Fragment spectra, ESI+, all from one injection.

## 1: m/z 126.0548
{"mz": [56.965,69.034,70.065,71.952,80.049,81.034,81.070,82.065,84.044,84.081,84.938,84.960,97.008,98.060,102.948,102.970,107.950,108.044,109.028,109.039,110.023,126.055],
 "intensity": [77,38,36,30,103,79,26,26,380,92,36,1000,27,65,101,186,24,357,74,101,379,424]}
Composition C6H8NO2+; not identified further. This scan alone may not settle the call. RT 0.7 min.

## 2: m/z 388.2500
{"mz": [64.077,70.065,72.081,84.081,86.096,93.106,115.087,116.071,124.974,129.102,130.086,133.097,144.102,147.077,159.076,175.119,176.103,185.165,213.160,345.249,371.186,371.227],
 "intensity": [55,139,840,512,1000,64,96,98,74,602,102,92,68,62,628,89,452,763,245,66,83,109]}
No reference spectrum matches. No formula scored well. Fragments with one fitting formula: 159.076 C6H11N2O3+, 144.102 C7H14NO2+, 133.097 C5H13N2O2+, 130.086 C6H12NO2+, 129.102 C6H13N2O+, 116.071 C5H10NO2+, 115.087 C5H11N2O+, 86.096 C5H12N+, 84.081 C5H10N+, 72.081 C4H10N+, 70.065 C4H8N+. Commonly read as 86.096 (leucine or isoleucine immonium), 84.081 (lysine or pipecolate immonium), though other structures fit. RT 0.6 min.

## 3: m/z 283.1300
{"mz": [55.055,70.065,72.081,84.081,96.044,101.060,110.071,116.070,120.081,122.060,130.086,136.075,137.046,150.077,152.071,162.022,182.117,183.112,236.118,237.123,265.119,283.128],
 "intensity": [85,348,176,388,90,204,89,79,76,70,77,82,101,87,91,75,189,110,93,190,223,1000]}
Tentative composition C13H19N2O5+. This scan alone may not settle the call. Estimated probability 0.84. RT 0.6 min.
Assigned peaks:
- 55.055: C4H7+
- 70.065: C4H8N+
- 72.081: C4H10N+
- 84.081: C5H10N+
- 96.044: C5H6NO+
- 101.060: C5H9O2+
- 116.070: C5H10NO2+
- 120.081: C8H10N+
- 122.060: C7H8NO+
- 130.086: C6H12NO2+
- 136.075: C8H10NO+
- 152.071: C8H10NO2+
- 182.117: C10H16NO2+
- 183.112: C9H15N2O2+
- 237.123: C12H17N2O3+ loss of CH2O2
- 265.119: C13H17N2O4+ loss of H2O
- 283.128: precursor

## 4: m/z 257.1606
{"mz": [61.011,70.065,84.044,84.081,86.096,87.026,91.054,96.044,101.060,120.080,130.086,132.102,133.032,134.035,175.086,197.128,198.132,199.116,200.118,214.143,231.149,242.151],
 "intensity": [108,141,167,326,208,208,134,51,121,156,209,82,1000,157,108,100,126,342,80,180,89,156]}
Composition C11H21N4O3+; not identified further. This scan alone may not settle the call. RT 0.6 min.

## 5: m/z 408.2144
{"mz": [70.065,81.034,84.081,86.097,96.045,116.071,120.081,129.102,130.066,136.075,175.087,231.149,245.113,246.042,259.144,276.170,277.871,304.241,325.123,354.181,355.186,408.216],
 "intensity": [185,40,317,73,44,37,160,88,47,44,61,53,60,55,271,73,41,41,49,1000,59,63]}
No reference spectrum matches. No formula scored well. Fragments with one fitting formula: 129.102 C6H13N2O+, 120.081 C8H10N+, 86.097 C5H12N+, 84.081 C5H10N+, 70.065 C4H8N+. Commonly read as 120.081 (phenylalanine immonium), 84.081 (lysine or pipecolate immonium), 70.065 (proline immonium), though other structures fit. RT 0.7 min.

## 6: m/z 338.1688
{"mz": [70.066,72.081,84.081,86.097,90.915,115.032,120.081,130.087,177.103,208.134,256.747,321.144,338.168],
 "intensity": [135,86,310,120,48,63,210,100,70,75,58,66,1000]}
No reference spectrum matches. No formula scored well. Fragments with one fitting formula: 120.081 C8H10N+, 86.097 C5H12N+, 84.081 C5H10N+, 72.081 C4H10N+, 70.066 C4H8N+. Commonly read as 120.081 (phenylalanine immonium), 86.097 (leucine or isoleucine immonium), 84.081 (lysine or pipecolate immonium), though other structures fit. RT 0.7 min.

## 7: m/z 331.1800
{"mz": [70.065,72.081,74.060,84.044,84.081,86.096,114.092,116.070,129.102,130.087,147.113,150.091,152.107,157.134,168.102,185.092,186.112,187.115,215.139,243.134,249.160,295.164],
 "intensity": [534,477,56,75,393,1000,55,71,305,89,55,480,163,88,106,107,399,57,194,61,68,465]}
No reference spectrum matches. No formula scored well. Fragments with one fitting formula: 168.102 C9H14NO2+, 157.134 C8H17N2O+, 152.107 C9H14NO+, 150.091 C9H12NO+, 147.113 C6H15N2O2+, 130.087 C6H12NO2+, 129.102 C6H13N2O+, 116.070 C5H10NO2+, 114.092 C6H12NO+, 86.096 C5H12N+, 84.081 C5H10N+, 84.044 C4H6NO+, 74.060 C3H8NO+, 72.081 C4H10N+, 70.065 C4H8N+. Commonly read as 86.096 (leucine or isoleucine immonium), 84.081 (lysine or pipecolate immonium), 70.065 (proline immonium), though other structures fit. RT 0.6 min.

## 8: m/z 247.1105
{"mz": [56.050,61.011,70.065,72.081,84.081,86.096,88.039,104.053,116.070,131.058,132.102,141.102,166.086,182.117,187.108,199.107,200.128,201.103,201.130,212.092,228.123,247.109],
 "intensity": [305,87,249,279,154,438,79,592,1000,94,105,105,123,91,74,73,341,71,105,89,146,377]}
[M+H]+ of C10H18N2O3S; probably Methionylproline, CSCCC(N)C(=O)N1CCCC1C(=O)O or a near isomer. Class: Carboxylic acids and derivatives. Estimated probability 0.75. RT 0.6 min.
Assigned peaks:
- 56.050: C3H6N+
- 61.011: C2H5S+
- 70.065: C4H8N+
- 72.081: C4H10N+
- 84.081: C5H10N+
- 86.096: C5H12N+
- 88.039: C3H6NO2+
- 104.053: C4H10NS+
- 116.070: C5H10NO2+
- 132.102: C6H14NO2+
- 141.102: C7H13N2O+
- 166.086: C9H12NO2+ loss of CH7NOS
- 182.117: C10H16NO2+ loss of H3NOS
- 187.108: C8H15N2O3+ loss of C2H4S
- 199.107: C9H15N2O3+ loss of CH4S
- 200.128: C10H18NO3+ loss of HNS
- 247.109: precursor
Candidates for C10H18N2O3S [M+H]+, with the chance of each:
- Methionylproline, CSCCC(N)C(=O)N1CCCC1C(=O)O, p=75%
- something else, p=25%

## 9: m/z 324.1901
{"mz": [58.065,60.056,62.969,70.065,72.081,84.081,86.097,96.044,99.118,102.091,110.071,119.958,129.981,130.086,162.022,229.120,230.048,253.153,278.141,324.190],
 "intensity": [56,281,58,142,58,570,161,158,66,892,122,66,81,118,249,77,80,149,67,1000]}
Tentative composition C14H27N3NaO4+. This scan alone may not settle the call. Estimated probability 0.67. RT 0.7 min.
Assigned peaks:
- 58.065: C3H8N+
- 70.065: C4H8N+
- 72.081: C4H10N+
- 84.081: C5H10N+
- 86.097: C5H12N+
- 96.044: C5H6NO+
- 102.091: C5H12NO+
- 110.071: C5H8N3+
- 130.086: C6H12NO2+
- 253.153: C11H22N2NaO3+ loss of C3H5NO
- 324.190: precursor

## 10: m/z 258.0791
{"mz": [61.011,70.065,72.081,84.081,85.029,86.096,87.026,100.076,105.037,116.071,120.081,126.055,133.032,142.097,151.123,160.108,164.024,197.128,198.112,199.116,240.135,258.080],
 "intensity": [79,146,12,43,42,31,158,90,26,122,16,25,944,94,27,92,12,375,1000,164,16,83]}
Tentative composition C11H16NO4S+. This spectrum alone may not be enough to confirm it. Estimated probability 0.73. RT 0.6 min.
Assigned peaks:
- 61.011: C2H5S+
- 70.065: C4H8N+
- 84.081: C5H10N+
- 85.029: C4H5O2+
- 87.026: C4H7S+
- 100.076: C5H10NO+
- 116.071: C5H10NO2+
- 133.032: C5H9O2S+
- 198.112: C10H16NO3+ loss of COS
- 258.080: precursor

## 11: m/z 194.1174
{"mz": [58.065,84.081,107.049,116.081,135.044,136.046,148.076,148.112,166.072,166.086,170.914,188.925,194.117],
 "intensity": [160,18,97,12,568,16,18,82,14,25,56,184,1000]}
Tentatively (4-carboxyphenyl)methyl-trimethylazanium, C[N+](C)(C)Cc1ccc(C(=O)O)cc1 or a related isomer (C11H16NO2, [M]+). Estimated probability 0.51. RT 0.6 min.
Assigned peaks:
- 58.065: C3H8N+
- 107.049: C7H7O+ loss of C4H9NO
- 135.044: C8H7O2+ loss of C3H9N
- 148.112: C10H14N+ loss of CH2O2
- 166.086: C9H12NO2+ loss of C2H4
- 194.117: precursor
Candidates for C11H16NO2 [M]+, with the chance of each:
- (4-carboxyphenyl)methyl-trimethylazanium, C[N+](C)(C)Cc1ccc(C(=O)O)cc1, p=39%
- (3-carboxyphenyl)methyl-trimethylazanium, C[N+](C)(C)Cc1cccc(C(=O)O)c1, p=3%
- something else, p=58%

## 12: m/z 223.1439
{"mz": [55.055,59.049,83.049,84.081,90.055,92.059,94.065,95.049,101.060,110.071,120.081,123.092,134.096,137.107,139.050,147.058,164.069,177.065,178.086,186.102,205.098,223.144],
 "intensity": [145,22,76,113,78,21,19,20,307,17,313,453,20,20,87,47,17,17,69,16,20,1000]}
Tentative composition C12H19N2O2+. Estimated probability 0.70. RT 0.6 min.
Assigned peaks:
- 55.055: C4H7+
- 59.049: C3H7O+
- 83.049: C5H7O+
- 84.081: C5H10N+
- 90.055: C3H8NO2+
- 94.065: C6H8N+
- 95.049: C6H7O+
- 101.060: C5H9O2+
- 120.081: C8H10N+
- 123.092: C7H11N2+
- 134.096: C9H12N+ loss of C3H7NO2
- 137.107: C8H13N2+ loss of C4H6O2
- 139.050: C6H7N2O2+ loss of C6H12
- 178.086: C10H12NO2+ loss of C2H7N
- 223.144: precursor

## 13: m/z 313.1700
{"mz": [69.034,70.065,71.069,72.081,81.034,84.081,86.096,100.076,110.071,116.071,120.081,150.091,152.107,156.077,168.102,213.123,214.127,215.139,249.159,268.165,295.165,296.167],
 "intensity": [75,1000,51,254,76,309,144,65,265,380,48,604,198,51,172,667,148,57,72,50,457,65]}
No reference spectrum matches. No formula scored well. Fragments with one fitting formula: 152.107 C9H14NO+, 150.091 C9H12NO+, 116.071 C5H10NO2+, 110.071 C5H8N3+, 100.076 C5H10NO+, 86.096 C5H12N+, 84.081 C5H10N+, 81.034 C5H5O+, 72.081 C4H10N+, 70.065 C4H8N+, 69.034 C4H5O+. Commonly read as 110.071 (histidine immonium), 84.081 (lysine or pipecolate immonium), 70.065 (proline immonium), though other structures fit. RT 0.6 min.

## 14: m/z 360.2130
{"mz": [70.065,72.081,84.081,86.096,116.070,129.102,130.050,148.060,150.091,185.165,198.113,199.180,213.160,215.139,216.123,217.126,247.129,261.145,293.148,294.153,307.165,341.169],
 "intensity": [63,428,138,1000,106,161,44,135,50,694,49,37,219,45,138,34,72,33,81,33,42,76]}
Tentatively Leu-Val-Glu, CC(C)CC(N)C(=O)NC(C(=O)NC(CCC(=O)O)C(=O)O)C(C)C or a related isomer (C16H29N3O6, [M+H]+). Class: Polypeptides. Estimated probability 0.51. RT 0.6 min.
Assigned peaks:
- 70.065: C4H8N+
- 72.081: C4H10N+
- 84.081: C5H10N+
- 86.096: C5H12N+
- 116.070: C5H10NO2+
- 129.102: C6H13N2O+
- 130.050: C5H8NO3+
- 148.060: C5H10NO4+
- 150.091: C9H12NO+
- 185.165: C10H21N2O+
- 198.113: C10H16NO3+
- 213.160: C11H21N2O2+
- 215.139: C10H19N2O3+
- 216.123: C10H18NO4+
- 247.129: C10H19N2O5+
- 293.148: C15H21N2O4+ loss of CH9NO2
- 307.165: C16H23N2O4+ loss of 2 H2O + NH3
Candidates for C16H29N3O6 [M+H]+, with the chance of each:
- Val-Ile-Glu, CCC(C)C(NC(=O)C(N)C(C)C)C(=O)NC(CCC(=O)O)C(=O)O, p=6%
- Leu-Val-Glu, CC(C)CC(N)C(=O)NC(C(=O)NC(CCC(=O)O)C(=O)O)C(C)C, p=4%
- Ile-Val-Glu, CCC(C)C(N)C(=O)NC(C(=O)NC(CCC(=O)O)C(=O)O)C(C)C, p=4%
- something else, p=86%

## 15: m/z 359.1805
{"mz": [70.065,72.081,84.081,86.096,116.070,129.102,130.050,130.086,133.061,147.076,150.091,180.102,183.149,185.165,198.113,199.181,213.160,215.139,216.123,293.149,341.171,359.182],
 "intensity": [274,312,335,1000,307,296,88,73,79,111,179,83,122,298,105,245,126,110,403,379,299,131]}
Tentative composition C16H27N2O7+. This scan alone may not settle the call. Estimated probability 0.73. RT 0.6 min.
Assigned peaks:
- 70.065: C4H8N+
- 72.081: C4H10N+
- 84.081: C5H10N+
- 86.096: C5H12N+
- 116.070: C5H10NO2+
- 129.102: C6H13N2O+
- 130.050: C5H8NO3+
- 130.086: C6H12NO2+
- 133.061: C4H9N2O3+
- 147.076: C5H11N2O3+
- 150.091: C9H12NO+
- 180.102: C10H14NO2+
- 183.149: C10H19N2O+
- 185.165: C10H21N2O+
- 198.113: C10H16NO3+
- 199.181: C11H23N2O+
- 213.160: C11H21N2O2+
- 215.139: C10H19N2O3+
- 216.123: C10H18NO4+
- 293.149: C15H21N2O4+ loss of CH6O3
- 341.171: C16H25N2O6+ loss of H2O
- 359.182: precursor

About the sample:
Organism: Mus musculus
MS platform: Q Exactive
Study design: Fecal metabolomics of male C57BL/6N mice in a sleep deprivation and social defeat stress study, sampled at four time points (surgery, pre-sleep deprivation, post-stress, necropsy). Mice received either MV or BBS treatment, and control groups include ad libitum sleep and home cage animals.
Sleep: sleep deprivation
Treatment: MV
Material: stool
Strain: C57BL/6N
Extract: methanol-water (1:1)
Method: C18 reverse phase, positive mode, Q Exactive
Latitude and longitude as deposited: 42.06 N, 87.67 W
Time: post stress
Data set: ONR Primary - Stool
Tags: sleep, GNPS, ONR, Stool, Metabolomics
